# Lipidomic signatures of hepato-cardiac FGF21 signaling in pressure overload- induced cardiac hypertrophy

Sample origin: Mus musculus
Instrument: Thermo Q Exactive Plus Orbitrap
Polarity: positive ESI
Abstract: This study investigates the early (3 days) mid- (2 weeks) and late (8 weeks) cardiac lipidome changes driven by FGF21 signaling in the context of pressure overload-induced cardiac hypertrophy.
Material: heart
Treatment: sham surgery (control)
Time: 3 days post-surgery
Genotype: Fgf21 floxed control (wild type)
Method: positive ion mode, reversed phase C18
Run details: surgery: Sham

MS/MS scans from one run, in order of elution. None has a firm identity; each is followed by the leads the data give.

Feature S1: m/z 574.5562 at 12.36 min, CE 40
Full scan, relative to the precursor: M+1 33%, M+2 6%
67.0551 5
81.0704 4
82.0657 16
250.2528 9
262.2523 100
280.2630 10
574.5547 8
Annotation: Likely the lipid Cer 38:2;O2 (C38H73NO3, [M+H-H2O]+). Estimated probability 0.73.
Peak assignments: 67.0551: C5H7+ | 81.0704: C6H9+ | 82.0657: C5H8N+ | 250.2528: C17H32N+ | 262.2523: C18H32N+ | 280.2630: C18H34NO+ | 574.5547: C38H72NO2+ (precursor)

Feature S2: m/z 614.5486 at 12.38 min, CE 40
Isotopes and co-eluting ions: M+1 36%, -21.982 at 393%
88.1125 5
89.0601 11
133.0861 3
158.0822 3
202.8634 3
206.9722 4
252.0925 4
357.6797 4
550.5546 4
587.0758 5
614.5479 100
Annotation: Tentatively the lipid Cer 38:2;O2 (C38H73NO3, [M+Na]+). Another ion of the same compound would help confirm this. Estimated probability 0.58.
Peak assignments: 88.1125: C5H14N+ | 158.0822: C7H12NO3+ | 550.5546: C36H72NO2+ (C2HNaO lost) | 614.5479: C38H73NNaO3+ (precursor)

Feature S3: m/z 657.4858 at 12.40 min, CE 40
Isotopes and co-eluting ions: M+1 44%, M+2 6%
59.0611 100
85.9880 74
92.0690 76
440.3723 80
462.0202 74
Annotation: Best ion formula, uncertain: C39H70KO5+. Another ion of the same compound would help confirm this. Much of the strong signal is not assigned to this ion.

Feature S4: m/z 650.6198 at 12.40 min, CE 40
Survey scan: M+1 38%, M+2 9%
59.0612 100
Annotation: Tentative formulas, best first: C40H80N3O3+ 0.31. Low-mass fragments fit 59.0612 C2H7N2+.

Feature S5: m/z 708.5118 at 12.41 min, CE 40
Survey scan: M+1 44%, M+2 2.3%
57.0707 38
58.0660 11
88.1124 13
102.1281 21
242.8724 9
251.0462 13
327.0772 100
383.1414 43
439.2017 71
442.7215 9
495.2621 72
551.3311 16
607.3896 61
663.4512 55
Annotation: Tentative formulas, best first: C37H76NO7P2+ 0.15. Low-mass fragments fit 102.1281 C6H16N+, 88.1124 C5H14N+, 58.0660 C3H8N+, 57.0707 C4H9+.

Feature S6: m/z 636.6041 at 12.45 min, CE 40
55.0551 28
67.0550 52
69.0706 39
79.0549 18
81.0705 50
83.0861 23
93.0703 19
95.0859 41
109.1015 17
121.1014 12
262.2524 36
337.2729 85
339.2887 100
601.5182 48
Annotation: Tentative formulas, best first: C39H78N3O3+ 0.44. Low-mass fragments fit 121.1014 C9H13+, 109.1015 C8H13+, 95.0859 C7H11+, 93.0703 C7H9+, 83.0861 C6H11+, 81.0705 C6H9+, 79.0549 C6H7+, 69.0706 C5H9+, 67.0550 C5H7+, 55.0551 C4H7+. The spectrum may be mixed.

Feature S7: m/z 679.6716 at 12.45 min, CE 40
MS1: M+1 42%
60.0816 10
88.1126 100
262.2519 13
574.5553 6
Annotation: Tentative formulas, best first: C43H87N2O3+ 0.40. Low-mass fragments fit 88.1126 C5H14N+, 60.0816 C3H10N+.

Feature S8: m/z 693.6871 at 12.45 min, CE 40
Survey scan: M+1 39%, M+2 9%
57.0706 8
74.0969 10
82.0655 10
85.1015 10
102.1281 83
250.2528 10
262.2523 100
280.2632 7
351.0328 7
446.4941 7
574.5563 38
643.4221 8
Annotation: Best ion formula, uncertain: C44H89N2O3+. This spectrum alone may not be enough to confirm it. Estimated probability 0.75.
Peak assignments: 57.0706: C4H9+ | 74.0969: C4H12N+ | 82.0655: C5H8N+ | 85.1015: C6H13+ | 102.1281: C6H16N+ | 250.2528: C17H32N+ | 262.2523: C18H32N+ | 280.2632: C18H34NO+
